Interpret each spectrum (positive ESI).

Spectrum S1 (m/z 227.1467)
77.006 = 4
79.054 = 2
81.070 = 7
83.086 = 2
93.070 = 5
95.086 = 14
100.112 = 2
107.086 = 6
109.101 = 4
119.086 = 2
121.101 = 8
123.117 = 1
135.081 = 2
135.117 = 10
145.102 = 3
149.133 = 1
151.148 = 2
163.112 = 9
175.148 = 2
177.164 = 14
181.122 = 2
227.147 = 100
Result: Fragments with one fitting formula: 151.148 C11H19+, 149.133 C11H17+, 135.117 C10H15+, 123.117 C9H15+, 121.101 C9H13+, 109.101 C8H13+, 107.086 C8H11+, 100.112 C6H14N+, 95.086 C7H11+, 93.070 C7H9+, 83.086 C6H11+, 81.070 C6H9+, 79.054 C6H7+. Eluted at 8.6 min.

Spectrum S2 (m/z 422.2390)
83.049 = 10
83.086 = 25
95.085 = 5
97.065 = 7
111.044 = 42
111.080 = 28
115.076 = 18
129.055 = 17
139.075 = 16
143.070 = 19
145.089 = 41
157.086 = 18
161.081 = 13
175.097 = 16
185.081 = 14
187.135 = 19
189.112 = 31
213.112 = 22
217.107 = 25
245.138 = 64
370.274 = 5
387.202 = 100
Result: Fragments with one fitting formula: 157.086 C8H13O3+, 143.070 C7H11O3+, 129.055 C6H9O3+, 115.076 C6H11O2+, 111.080 C7H11O+, 111.044 C6H7O2+, 95.085 C7H11+, 83.086 C6H11+, 83.049 C5H7O+. Eluted at 8.6 min.

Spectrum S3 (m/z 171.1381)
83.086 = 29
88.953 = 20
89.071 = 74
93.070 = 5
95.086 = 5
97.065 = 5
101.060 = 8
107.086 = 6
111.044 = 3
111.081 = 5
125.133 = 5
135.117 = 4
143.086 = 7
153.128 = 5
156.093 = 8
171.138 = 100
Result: Fragments with one fitting formula: 153.128 C10H17O+, 125.133 C9H17+, 111.081 C7H11O+, 101.060 C5H9O2+, 97.065 C6H9O+, 95.086 C7H11+, 83.086 C6H11+. Eluted at 8.6 min.

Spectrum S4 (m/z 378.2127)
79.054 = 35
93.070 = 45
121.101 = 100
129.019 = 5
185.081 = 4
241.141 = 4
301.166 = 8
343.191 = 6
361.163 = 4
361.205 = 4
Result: Fragments with one fitting formula: 129.019 C5H5O4+, 121.101 C9H13+, 93.070 C7H9+, 79.054 C6H7+. Eluted at 8.7 min.

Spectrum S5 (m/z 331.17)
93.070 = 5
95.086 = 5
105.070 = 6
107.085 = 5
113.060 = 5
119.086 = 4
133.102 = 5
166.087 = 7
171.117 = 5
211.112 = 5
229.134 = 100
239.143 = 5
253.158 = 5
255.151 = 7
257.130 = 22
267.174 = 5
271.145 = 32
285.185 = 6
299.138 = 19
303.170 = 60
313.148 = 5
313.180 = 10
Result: Fragments with one fitting formula: 171.117 C13H15+, 133.102 C10H13+, 107.085 C8H11+, 105.070 C8H9+. Eluted at 8.7 min.

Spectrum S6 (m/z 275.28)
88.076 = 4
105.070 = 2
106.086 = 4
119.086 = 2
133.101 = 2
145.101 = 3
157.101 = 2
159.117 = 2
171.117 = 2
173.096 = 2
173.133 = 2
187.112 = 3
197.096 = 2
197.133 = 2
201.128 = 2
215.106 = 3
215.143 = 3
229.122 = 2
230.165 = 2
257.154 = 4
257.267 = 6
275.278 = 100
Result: Fragments with one fitting formula: 88.076 C4H10NO+. Eluted at 8.7 min.

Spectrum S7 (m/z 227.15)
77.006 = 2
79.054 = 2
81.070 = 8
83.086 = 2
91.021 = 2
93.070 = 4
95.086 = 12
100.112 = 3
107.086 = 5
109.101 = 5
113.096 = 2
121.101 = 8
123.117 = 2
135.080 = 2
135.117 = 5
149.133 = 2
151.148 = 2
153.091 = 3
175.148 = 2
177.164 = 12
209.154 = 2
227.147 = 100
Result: Fragments with one fitting formula: 151.148 C11H19+, 149.133 C11H17+, 135.117 C10H15+, 123.117 C9H15+, 121.101 C9H13+, 107.086 C8H11+, 100.112 C6H14N+, 95.086 C7H11+, 93.070 C7H9+. Eluted at 8.7 min.

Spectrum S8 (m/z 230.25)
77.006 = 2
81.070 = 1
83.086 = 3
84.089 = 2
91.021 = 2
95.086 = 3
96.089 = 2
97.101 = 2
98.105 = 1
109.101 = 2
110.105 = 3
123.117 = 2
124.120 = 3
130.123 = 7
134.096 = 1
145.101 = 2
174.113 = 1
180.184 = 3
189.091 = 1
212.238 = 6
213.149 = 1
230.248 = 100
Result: Fragments with one fitting formula: 130.123 C7H16NO+. Eluted at 8.7 min.

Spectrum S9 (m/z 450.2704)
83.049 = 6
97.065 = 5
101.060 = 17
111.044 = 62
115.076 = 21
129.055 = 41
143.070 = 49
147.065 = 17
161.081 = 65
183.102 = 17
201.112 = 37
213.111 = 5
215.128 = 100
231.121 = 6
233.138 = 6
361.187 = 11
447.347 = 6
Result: Fragments with one fitting formula: 143.070 C7H11O3+, 129.055 C6H9O3+, 115.076 C6H11O2+, 111.044 C6H7O2+, 101.060 C5H9O2+, 83.049 C5H7O+. Eluted at 8.8 min.

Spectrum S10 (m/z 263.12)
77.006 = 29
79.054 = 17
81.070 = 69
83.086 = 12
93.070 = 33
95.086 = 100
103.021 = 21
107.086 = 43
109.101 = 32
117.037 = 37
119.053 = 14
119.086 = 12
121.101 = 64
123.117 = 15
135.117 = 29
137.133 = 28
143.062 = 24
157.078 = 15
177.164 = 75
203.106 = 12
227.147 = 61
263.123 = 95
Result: Fragments with one fitting formula: 137.133 C10H17+, 135.117 C10H15+, 123.117 C9H15+, 121.101 C9H13+, 119.086 C9H11+, 109.101 C8H13+, 107.086 C8H11+, 95.086 C7H11+, 93.070 C7H9+, 83.086 C6H11+, 81.070 C6H9+, 79.054 C6H7+. Eluted at 8.8 min.

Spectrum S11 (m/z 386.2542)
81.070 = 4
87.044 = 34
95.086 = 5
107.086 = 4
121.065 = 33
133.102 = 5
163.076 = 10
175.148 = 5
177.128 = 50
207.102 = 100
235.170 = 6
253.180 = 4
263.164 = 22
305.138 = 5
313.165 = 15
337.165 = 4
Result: Fragments with one fitting formula: 121.065 C8H9O+, 95.086 C7H11+, 87.044 C4H7O2+. Eluted at 8.8 min.

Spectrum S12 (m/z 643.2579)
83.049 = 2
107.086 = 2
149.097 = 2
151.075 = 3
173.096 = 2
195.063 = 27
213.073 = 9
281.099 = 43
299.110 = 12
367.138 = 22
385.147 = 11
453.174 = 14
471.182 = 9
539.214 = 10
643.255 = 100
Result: Unknown. Eluted at 8.8 min.

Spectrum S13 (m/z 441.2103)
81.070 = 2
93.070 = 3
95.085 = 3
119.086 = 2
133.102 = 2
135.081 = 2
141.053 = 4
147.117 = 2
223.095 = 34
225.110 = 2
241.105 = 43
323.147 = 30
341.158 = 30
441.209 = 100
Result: Fragments with one fitting formula: 119.086 C9H11+, 95.085 C7H11+, 93.070 C7H9+, 81.070 C6H9+. Eluted at 8.9 min.

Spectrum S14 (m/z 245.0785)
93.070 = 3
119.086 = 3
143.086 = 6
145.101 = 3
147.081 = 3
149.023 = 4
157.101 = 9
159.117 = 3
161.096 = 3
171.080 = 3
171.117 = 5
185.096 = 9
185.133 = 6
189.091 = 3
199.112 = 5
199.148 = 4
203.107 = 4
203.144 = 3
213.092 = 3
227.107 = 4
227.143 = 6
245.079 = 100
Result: Fragments with one fitting formula: 145.101 C11H13+, 143.086 C11H11+, 119.086 C9H11+, 93.070 C7H9+. Eluted at 8.9 min.

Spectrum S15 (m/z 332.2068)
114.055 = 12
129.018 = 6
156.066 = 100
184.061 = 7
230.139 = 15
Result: Fragments with one fitting formula: 156.066 C7H10NO3+, 114.055 C5H8NO2+. Eluted at 9.0 min.

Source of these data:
Source given for the study: environmental samples
MS platform: Q Exactive
Study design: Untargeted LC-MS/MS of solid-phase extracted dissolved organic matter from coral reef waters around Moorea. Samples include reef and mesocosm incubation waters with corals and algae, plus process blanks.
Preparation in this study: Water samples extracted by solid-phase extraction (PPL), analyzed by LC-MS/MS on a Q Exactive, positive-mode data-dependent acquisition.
Extract: solid-phase extraction (PPL)
Setting: coral reef, Moorea
Material: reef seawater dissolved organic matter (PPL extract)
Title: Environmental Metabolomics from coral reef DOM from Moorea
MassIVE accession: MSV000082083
